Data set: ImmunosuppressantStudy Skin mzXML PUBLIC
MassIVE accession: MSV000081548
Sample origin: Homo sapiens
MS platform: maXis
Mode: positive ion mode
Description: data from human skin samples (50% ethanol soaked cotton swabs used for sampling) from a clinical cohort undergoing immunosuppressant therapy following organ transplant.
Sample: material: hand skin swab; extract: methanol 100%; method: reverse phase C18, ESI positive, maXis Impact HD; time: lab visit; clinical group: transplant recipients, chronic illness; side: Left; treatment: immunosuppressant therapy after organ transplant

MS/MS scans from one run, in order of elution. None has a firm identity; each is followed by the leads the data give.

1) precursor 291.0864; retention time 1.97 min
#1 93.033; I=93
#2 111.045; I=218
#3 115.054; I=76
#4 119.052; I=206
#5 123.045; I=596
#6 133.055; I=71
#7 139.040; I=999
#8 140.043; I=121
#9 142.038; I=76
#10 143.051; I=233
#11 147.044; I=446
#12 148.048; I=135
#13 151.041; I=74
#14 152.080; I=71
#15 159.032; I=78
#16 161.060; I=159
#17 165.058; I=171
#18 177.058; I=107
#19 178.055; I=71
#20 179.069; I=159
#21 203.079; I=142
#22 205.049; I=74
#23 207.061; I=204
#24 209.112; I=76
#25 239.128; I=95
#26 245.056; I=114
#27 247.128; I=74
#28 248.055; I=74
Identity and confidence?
Tentatively epicatechin, Oc1cc(O)c2c(c1)OC(c1ccc(O)c(O)c1)C(O)C2 (C15H14O6, [M+H]+).
Fragment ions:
  m/z 205.049 C11H9O4+ (loss of C4H6O2)
  m/z 161.060 C10H9O2+ (loss of C5H6O4)
  m/z 139.040 C7H7O3+ (loss of C8H8O3)
  m/z 123.045 C7H7O2+ (loss of C8H8O4)
  m/z 115.054 C9H7+ (loss of C6H8O6)
  m/z 93.033 C6H5O+ (loss of C9H10O5)
Ranked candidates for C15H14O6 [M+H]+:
  epicatechin, Oc1cc(O)c2c(c1)OC(c1ccc(O)c(O)c1)C(O)C2 56%
  3`,4,4`,5,7-Pentahydroxyflavan, Oc1cc(O)c2c(c1)OC(c1ccc(O)c(O)c1)CC2O 6%
  none of these 38%

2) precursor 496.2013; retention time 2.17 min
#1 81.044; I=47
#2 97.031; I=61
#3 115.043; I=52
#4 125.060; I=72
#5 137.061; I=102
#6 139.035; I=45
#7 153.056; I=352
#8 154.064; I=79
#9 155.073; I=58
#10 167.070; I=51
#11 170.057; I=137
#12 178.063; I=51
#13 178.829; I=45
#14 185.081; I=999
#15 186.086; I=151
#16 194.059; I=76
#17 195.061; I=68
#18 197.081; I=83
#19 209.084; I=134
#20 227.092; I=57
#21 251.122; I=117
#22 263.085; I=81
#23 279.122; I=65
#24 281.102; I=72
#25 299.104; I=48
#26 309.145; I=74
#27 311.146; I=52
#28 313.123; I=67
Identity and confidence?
[M+NH4]+ of C20H30O13; a weak lead is COc1cc(OC2OC(COC3OCC(O)C(O)C3O)C(O)C(O)C2O)cc(OC)c1OC or something close to it.
Fragment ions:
  m/z 227.092 C11H15O5+
  m/z 209.084 C14H11NO+•
  m/z 197.081 C10H13O4+
  m/z 194.059 C13H8NO+
  m/z 185.081 C9H13O4+
  m/z 170.057 C8H10O4+•
  m/z 125.060 C7H9O2+
Ranked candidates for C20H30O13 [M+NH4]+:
  COc1cc(OC2OC(COC3OC(CO)C(O)C3O)C(O)C(O)C2O)cc(OC)c1OC 6%
  COc1cc(OC2OC(COC3OCC(O)C(O)C3O)C(O)C(O)C2O)cc(OC)c1OC 4%
  none of these 90%

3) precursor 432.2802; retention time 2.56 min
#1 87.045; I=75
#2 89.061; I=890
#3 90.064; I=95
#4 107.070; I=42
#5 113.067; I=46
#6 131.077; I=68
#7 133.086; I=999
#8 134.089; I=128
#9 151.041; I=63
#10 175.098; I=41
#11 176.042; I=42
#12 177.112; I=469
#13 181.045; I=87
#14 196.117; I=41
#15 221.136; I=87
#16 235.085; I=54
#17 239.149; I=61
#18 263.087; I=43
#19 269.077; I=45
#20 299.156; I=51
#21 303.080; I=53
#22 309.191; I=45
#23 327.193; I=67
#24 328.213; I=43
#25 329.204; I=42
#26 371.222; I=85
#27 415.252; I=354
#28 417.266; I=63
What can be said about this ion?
Ion formula C18H42NO10+; adduct and structure open. A better scan would help confirm this.
Fragment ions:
  m/z 415.252 C18H39O10+ (loss of NH3)
  m/z 328.213 C17H30NO5+ (loss of CH12O5)
  m/z 239.149 C10H23O6+ (loss of C8H19NO4)
  m/z 196.117 C7H18NO5+
  m/z 107.070 C4H11O3+
  m/z 87.045 C4H7O2+

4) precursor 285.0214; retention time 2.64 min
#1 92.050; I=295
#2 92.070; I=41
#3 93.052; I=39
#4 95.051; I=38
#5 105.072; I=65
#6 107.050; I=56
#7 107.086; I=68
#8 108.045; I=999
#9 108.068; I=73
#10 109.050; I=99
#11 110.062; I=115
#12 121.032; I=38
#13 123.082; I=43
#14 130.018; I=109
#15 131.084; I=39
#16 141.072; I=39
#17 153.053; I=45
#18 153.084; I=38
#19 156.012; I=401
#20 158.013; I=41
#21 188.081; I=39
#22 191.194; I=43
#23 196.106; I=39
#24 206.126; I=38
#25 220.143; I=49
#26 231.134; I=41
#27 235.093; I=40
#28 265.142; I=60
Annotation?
[M+H]+ of C10H9ClN4O2S, probably Sulfachloropyridazine, Nc1ccc(S(=O)(=O)Nc2ccc(Cl)nn2)cc1.
Fragment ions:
  m/z 156.012 C6H6NO2S+ (*S(=O)(=O)c1ccc(N)cc1)
  m/z 108.045 C6H6NO+ (loss of C4H4ClN3OS)
  m/z 92.050 C6H6N+ (*c1ccc(N)cc1)
Ranked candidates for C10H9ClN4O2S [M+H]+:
  Sulfachloropyridazine, Nc1ccc(S(=O)(=O)Nc2ccc(Cl)nn2)cc1 84%
  Sulfaclozine, Nc1ccc(S(=O)(=O)Nc2cncc(Cl)n2)cc1 5%
  none of these 11%

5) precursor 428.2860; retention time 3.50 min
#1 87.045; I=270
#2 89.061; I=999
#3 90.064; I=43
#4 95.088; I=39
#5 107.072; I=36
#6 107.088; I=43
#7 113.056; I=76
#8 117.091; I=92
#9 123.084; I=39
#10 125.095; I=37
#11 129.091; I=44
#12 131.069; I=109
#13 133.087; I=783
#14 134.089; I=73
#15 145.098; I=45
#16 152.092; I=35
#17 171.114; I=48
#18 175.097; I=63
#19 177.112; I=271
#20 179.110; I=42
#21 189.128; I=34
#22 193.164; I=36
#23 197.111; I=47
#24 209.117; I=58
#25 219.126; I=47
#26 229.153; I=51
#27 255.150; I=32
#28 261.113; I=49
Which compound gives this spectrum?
Ion formula C19H42NO9+; adduct and structure open. A better scan would help confirm this.

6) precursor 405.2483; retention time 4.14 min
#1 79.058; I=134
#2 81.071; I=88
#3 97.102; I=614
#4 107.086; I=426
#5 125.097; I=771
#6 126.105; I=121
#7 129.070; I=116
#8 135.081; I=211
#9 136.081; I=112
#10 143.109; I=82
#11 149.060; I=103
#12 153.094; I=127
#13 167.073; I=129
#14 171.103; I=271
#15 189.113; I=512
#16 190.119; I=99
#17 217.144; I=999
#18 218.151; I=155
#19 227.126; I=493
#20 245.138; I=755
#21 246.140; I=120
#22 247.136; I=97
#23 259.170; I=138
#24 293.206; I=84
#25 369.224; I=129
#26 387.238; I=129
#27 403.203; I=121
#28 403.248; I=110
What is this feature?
Best ion formula, uncertain: C20H37O8+. A better scan would help confirm this.
Fragment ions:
  m/z 387.238 C20H35O7+ (loss of H2O)
  m/z 259.170 C17H23O2+ (loss of C3H14O6)
  m/z 245.138 C12H21O5+ (loss of C8H16O3)
  m/z 217.144 C11H21O4+ (loss of C9H16O4)
  m/z 189.113 C9H17O4+
  m/z 149.060 C9H9O2+
  m/z 135.081 C9H11O+
  m/z 129.070 C10H9+
  m/z 107.086 C8H11+
  m/z 81.071 C6H9+

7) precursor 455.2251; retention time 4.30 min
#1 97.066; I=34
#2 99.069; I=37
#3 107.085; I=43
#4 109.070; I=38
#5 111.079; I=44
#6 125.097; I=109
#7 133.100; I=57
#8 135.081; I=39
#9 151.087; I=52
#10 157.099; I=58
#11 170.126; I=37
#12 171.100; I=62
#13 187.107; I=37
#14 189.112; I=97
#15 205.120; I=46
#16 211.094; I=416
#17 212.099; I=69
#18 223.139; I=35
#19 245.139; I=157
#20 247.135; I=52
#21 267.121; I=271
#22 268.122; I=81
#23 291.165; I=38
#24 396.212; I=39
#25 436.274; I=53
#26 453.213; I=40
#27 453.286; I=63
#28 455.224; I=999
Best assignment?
Best ion formula, uncertain: C21H36NaO9+. A better scan would help confirm this.
Fragment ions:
  m/z 455.224 C21H36NaO9+ precursor
  m/z 267.121 C12H20NaO5+ (loss of C9H16O4)
  m/z 245.139 C12H21O5+
  m/z 211.094 C9H16NaO4+
  m/z 205.120 C11H18NaO2+
  m/z 189.112 C9H17O4+
  m/z 171.100 C7H16NaO3+
  m/z 135.081 C9H11O+
  m/z 125.097 C8H13O+
  m/z 107.085 C8H11+

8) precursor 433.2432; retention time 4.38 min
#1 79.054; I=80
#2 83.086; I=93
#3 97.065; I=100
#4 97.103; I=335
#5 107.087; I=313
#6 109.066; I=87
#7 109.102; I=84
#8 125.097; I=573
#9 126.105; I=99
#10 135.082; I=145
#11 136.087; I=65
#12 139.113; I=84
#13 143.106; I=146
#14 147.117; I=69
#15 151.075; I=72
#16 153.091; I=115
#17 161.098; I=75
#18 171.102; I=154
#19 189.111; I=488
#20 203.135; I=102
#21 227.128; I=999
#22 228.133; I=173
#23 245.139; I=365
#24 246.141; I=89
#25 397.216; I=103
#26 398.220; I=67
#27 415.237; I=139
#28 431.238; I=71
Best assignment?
Best ion formula, uncertain: C21H37O9+.
Fragment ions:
  m/z 245.139 C12H21O5+ (loss of C9H16O4)
  m/z 227.128 C12H19O4+
  m/z 189.111 C9H17O4+
  m/z 171.102 C9H15O3+
  m/z 153.091 C9H13O2+
  m/z 151.075 C9H11O2+
  m/z 147.117 C11H15+
  m/z 143.106 C8H15O2+
  m/z 139.113 C9H15O+
  m/z 125.097 C8H13O+
  m/z 109.102 C8H13+
  m/z 97.065 C6H9O+
  m/z 83.086 C6H11+
  m/z 79.054 C6H7+

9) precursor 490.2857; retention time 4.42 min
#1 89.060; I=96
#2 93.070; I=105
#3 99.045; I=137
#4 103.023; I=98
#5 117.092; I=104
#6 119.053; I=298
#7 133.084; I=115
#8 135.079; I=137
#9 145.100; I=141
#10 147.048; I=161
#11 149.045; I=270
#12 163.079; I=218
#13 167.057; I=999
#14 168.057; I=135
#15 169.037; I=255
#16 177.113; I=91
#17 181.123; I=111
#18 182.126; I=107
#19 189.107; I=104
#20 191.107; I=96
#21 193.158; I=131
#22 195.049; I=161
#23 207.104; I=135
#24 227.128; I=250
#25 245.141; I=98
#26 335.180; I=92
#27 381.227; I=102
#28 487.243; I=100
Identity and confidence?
Best ion formula, uncertain: C20H44NO12+. This spectrum alone may not be enough to confirm it.

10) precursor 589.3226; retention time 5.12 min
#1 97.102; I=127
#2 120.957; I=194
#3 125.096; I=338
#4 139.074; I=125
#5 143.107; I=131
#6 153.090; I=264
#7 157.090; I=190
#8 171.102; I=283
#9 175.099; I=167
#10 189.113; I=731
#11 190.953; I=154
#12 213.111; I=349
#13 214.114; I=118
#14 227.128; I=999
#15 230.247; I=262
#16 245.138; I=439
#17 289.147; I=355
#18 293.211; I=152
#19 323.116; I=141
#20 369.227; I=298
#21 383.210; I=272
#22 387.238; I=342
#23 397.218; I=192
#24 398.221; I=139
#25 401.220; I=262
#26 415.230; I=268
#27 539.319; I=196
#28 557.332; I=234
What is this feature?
Best ion formula, uncertain: C29H49O12+.
Fragment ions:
  m/z 415.230 C21H35O8+ (loss of C8H14O4)
  m/z 401.220 C20H33O8+ (loss of C9H16O4)
  m/z 387.238 C20H35O7+
  m/z 369.227 C20H33O6+
  m/z 293.211 C18H29O3+
  m/z 245.138 C12H21O5+
  m/z 227.128 C12H19O4+
  m/z 213.111 C11H17O4+
  m/z 189.113 C9H17O4+
  m/z 171.102 C9H15O3+
  m/z 143.107 C8H15O2+
  m/z 125.096 C8H13O+
  m/z 97.102 C7H13+

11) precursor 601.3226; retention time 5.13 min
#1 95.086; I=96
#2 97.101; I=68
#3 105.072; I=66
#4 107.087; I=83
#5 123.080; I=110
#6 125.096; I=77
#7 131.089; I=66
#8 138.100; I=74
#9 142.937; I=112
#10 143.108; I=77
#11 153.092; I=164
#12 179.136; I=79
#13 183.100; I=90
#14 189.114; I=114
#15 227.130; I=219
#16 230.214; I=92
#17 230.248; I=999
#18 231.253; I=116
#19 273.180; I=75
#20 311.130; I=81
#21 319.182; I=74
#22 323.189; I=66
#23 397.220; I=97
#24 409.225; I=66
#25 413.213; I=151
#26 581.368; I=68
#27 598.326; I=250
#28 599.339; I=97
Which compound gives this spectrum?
Best ion formula, uncertain: C30H49O12+. A better scan would help confirm this. Some main peaks are unassigned, so the spectrum may be mixed.

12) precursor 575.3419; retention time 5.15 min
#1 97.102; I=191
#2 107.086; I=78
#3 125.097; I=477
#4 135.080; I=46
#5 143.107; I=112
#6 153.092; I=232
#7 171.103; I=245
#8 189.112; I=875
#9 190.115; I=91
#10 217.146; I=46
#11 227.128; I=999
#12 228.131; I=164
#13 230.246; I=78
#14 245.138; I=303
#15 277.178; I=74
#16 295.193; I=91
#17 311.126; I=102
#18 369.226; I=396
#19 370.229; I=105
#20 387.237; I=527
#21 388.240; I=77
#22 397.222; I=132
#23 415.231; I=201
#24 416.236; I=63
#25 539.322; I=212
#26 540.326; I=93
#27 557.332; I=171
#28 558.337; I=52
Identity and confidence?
Best ion formula, uncertain: C29H51O11+.
Fragment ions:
  m/z 557.332 C29H49O10+ (loss of H2O)
  m/z 539.322 C29H47O9+ (loss of 2 H2O)
  m/z 415.231 C21H35O8+ (loss of C8H16O3)
  m/z 397.222 C21H33O7+ (loss of C8H18O4)
  m/z 387.237 C20H35O7+ (loss of C9H16O4)
  m/z 369.226 C20H33O6+
  m/z 311.126 C19H19O4+
  m/z 245.138 C12H21O5+
  m/z 227.128 C12H19O4+
  m/z 189.112 C9H17O4+
  m/z 153.092 C9H13O2+
  m/z 143.107 C8H15O2+
  m/z 135.080 C9H11O+
  m/z 107.086 C8H11+
  m/z 97.102 C7H13+

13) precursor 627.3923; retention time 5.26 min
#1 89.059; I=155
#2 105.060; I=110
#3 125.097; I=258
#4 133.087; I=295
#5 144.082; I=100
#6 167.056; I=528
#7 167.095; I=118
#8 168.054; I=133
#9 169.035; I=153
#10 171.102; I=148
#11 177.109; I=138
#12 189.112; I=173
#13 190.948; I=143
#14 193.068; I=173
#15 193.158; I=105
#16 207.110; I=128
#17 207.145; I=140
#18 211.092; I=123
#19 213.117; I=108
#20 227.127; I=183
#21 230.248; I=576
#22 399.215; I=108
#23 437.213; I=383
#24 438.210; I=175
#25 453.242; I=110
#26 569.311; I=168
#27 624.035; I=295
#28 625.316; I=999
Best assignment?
Low-mass fragments fit 171.102 C9H15O3+, 144.082 C10H10N+, 125.097 C8H13O+, 89.059 C4H9O2+. No confident formula. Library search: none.

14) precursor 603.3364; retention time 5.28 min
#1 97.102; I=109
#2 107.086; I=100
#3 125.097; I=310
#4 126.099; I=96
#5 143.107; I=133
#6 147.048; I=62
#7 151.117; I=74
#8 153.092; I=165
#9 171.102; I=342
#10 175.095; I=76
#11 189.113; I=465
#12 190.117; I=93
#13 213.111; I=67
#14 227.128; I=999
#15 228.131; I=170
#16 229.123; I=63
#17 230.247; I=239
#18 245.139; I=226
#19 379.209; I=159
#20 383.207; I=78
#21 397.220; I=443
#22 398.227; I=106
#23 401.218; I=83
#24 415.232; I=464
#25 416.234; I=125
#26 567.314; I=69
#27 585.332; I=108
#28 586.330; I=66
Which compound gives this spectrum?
Best ion formula, uncertain: C30H51O12+.
Fragment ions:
  m/z 567.314 C30H47O10+ (loss of 2 H2O)
  m/z 415.232 C21H35O8+ (loss of C9H16O4)
  m/z 401.218 C20H33O8+
  m/z 397.220 C21H33O7+
  m/z 383.207 C20H31O7+
  m/z 245.139 C12H21O5+
  m/z 229.123 C15H17O2+
  m/z 227.128 C12H19O4+
  m/z 213.111 C11H17O4+
  m/z 189.113 C9H17O4+
  m/z 171.102 C9H15O3+
  m/z 153.092 C9H13O2+
  m/z 143.107 C8H15O2+
  m/z 107.086 C8H11+

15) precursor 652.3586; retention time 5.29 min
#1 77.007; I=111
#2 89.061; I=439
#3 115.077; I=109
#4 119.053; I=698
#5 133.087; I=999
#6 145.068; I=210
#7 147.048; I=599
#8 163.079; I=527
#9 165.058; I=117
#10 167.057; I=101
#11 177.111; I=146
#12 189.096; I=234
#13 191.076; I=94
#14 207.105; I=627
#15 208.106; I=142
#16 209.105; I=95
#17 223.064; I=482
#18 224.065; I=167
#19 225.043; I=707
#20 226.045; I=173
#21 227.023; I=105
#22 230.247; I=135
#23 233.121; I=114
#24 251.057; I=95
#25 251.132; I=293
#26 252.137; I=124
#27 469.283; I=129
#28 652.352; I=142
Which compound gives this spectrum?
No confident formula. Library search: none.

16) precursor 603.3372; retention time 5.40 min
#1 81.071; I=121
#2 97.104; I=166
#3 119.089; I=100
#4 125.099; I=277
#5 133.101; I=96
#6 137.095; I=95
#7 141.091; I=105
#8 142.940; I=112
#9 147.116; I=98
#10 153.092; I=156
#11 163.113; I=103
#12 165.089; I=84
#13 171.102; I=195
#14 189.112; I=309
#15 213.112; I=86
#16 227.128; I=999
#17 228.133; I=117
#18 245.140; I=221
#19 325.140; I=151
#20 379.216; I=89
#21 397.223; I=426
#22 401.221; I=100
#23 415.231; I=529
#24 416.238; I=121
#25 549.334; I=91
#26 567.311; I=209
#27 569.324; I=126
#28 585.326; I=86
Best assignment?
Best ion formula, uncertain: C30H51O12+.
Fragment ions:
  m/z 585.326 C30H49O11+ (loss of H2O)
  m/z 416.238 C21H36O8+•
  m/z 415.231 C21H35O8+ (loss of C9H16O4)
  m/z 397.223 C21H33O7+
  m/z 245.140 C12H21O5+
  m/z 227.128 C12H19O4+
  m/z 213.112 C11H17O4+
  m/z 189.112 C9H17O4+
  m/z 171.102 C9H15O3+
  m/z 153.092 C9H13O2+
  m/z 141.091 C8H13O2+
  m/z 81.071 C6H9+

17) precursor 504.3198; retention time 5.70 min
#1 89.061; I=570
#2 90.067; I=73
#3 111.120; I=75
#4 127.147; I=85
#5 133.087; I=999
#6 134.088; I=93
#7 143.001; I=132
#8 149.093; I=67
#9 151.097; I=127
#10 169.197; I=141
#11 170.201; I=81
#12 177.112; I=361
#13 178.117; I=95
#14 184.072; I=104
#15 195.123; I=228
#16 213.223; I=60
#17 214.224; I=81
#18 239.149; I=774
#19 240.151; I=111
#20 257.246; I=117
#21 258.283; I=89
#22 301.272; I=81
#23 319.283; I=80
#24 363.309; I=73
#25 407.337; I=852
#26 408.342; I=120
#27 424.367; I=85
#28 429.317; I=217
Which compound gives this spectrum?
Low-mass fragments fit 127.147 C9H19+. No confident formula. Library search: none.

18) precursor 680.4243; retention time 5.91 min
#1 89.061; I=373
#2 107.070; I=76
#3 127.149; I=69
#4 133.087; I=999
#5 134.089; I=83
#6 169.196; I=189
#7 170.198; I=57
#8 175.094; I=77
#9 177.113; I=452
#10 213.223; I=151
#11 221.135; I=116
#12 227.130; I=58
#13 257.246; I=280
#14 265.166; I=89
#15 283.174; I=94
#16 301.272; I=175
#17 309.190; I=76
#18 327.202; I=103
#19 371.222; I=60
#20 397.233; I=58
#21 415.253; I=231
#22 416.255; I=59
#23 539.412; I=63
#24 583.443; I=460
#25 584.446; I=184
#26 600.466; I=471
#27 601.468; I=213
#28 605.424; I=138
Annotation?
Best ion formula, uncertain: C30H66NO13S+. A better scan would help confirm this.

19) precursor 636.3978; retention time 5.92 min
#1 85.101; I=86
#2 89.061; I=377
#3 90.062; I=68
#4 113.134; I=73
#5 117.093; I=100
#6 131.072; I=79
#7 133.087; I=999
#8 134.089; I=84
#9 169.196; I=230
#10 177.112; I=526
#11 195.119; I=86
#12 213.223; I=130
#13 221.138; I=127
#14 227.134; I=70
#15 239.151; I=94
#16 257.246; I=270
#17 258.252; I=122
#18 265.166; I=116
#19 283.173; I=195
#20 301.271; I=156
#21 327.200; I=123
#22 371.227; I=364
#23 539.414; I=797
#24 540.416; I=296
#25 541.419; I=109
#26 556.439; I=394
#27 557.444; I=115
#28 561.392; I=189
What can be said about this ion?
Mass differences fit SO3 to 556.439. Low-mass fragments fit 169.196 C12H25+, 85.101 C6H13+. No confident formula. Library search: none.
